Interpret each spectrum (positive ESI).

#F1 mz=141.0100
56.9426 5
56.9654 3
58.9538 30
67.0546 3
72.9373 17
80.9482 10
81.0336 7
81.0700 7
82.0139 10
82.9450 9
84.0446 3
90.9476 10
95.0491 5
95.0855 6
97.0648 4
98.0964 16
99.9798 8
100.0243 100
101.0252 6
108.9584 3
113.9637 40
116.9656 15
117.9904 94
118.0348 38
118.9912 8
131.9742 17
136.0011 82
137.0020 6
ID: Fragments with one fitting formula: 81.0336 C5H5O+. Elutes at 80 s.

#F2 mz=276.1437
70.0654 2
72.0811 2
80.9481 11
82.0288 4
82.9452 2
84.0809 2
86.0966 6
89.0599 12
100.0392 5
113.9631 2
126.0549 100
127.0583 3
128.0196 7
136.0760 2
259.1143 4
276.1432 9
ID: Ion C12H22NO6+, likely [M+H]+ of C12H21NO6; structure open. Elutes at 82 s.
Ranked candidates: N#CCCC(=O)OCCOCCOCCOCCO as [M+H]+ 21%; O=C1CCC(=O)N1CCOCCOCCOCCO as [M+H]+ 6%; O=C(O)CCC(=O)NCCOCCOCCOCCO as [M+H-H2O]+ 3%; something else 70%
Peak assignments: 276.1432 C12H22NO6+ (precursor); 128.0196 CH6NO6+; 126.0549 C6H8NO2+; 100.0392 C4H6NO2+; 89.0599 C4H9O2+; 86.0966 C5H12N+; 82.0288 C4H4NO+

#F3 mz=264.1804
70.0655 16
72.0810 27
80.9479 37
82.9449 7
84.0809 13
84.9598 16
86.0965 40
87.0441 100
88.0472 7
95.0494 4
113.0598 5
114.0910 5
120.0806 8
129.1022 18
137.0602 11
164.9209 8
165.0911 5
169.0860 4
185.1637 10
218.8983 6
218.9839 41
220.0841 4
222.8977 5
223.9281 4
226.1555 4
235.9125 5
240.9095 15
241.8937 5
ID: Best ion formula, uncertain: C12H26NO5+. Elutes at 82 s.
Peak assignments: 165.0911 C10H13O2+ (C2H13NO3 lost); 137.0602 C8H9O2+; 120.0806 C8H10N+; 114.0910 C6H12NO+; 113.0598 C6H9O2+; 87.0441 C4H7O2+; 86.0965 C5H12N+; 84.0809 C5H10N+; 72.0810 C4H10N+; 70.0655 C4H8N+

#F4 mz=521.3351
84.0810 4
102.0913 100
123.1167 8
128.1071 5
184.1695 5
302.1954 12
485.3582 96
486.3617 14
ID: Best ion formula, uncertain: C22H50NO12+. The selected precursor is its M+1 isotope peak. Elutes at 83 s.

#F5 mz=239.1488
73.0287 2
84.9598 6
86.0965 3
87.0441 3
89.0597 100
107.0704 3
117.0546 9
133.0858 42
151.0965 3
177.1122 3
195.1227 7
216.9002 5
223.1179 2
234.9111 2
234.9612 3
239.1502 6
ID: [M+H]+ of C10H22O6, probably pentaethylene glycol, OCCOCCOCCOCCOCCO. Class: Organooxygen compounds. Elutes at 83 s.
Ranked candidates for C10H22O6 [M+H]+: pentaethylene glycol, OCCOCCOCCOCCOCCO 78%; something else 22%
Peak assignments: 239.1502 C10H23O6+ (precursor); 195.1227 C8H19O5+ (C2H4O lost); 117.0546 C5H9O3+; 89.0597 C4H9O2+ (piece *CCOCCO)

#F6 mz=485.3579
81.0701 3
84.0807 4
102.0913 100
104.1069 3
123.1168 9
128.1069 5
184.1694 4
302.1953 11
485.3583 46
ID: [M+H]+ of C26H48N2O6, probably CC1(C)CC(OC(=O)CCC(=O)OC2CC(C)(C)N(CCO)C(C)(C)C2)CC(C)(C)N1CCO. Class: Piperidines. Elutes at 84 s.
Ranked candidates for C26H48N2O6 [M+H]+: CC1(C)CC(OC(=O)CCC(=O)OC2CC(C)(C)N(CCO)C(C)(C)C2)CC(C)(C)N1CCO 72%; CCON1C(C)(C)CC(OC(=O)CCC(=O)OC2CC(C)(C)N(OCC)C(C)(C)C2)CC1(C)C 4%; something else 24%
Peak assignments: 485.3583 C26H49N2O6+ (precursor); 302.1953 C15H28NO5+ (piece *OC(=O)CCC(=O)OC1CC(C)(C)N(CCO)C(C)(C)C1); 184.1694 C11H22NO+ (piece *C1CC(C)(C)N(CCO)C(C)(C)C1); 128.1069 C7H14NO+; 123.1168 C9H15+; 102.0913 C5H12NO+

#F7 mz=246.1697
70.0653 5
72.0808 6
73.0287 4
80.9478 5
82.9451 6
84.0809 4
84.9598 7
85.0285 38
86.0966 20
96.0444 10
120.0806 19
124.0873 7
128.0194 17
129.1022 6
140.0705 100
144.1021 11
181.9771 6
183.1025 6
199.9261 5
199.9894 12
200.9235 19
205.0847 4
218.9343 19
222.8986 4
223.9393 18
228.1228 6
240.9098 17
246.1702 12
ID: Composition C12H24NO4+; not identified further. Elutes at 84 s.

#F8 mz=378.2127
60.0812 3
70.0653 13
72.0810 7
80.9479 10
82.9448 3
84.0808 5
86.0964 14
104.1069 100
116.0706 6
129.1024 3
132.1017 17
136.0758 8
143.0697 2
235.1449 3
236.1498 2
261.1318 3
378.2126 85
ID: Fragments with one fitting formula: 136.0758 C8H10NO+, 132.1017 C6H14NO2+, 116.0706 C5H10NO2+, 104.1069 C5H14NO+, 86.0964 C5H12N+, 84.0808 C5H10N+, 72.0810 C4H10N+, 70.0653 C4H8N+. Tentative formulas, best first: C17H32NO8+, score 0.33. Elutes at 85 s.

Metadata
Source given for the study: environmental samples
Mass spectrometer: Q Exactive
Preparation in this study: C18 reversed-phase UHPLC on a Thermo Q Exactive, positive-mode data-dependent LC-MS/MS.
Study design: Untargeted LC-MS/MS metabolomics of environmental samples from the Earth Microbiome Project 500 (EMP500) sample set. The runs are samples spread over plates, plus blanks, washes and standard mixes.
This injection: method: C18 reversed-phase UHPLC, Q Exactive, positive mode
Dataset: EMP 500 Metabolomics
Tags: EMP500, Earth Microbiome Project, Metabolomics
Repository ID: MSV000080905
